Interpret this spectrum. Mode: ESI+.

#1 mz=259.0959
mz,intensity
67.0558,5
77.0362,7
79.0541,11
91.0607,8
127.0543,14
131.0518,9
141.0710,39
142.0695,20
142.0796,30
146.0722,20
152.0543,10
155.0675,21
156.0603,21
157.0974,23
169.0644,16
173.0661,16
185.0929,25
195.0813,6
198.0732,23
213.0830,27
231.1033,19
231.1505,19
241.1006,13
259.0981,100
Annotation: Composition C15H15O4+; not identified further. tR 18.5 min.

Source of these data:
Source given for the study: vinegar
Acquired on: Agilent 5977B,  TripleTOF5600
Material: commercial vinegar
Project: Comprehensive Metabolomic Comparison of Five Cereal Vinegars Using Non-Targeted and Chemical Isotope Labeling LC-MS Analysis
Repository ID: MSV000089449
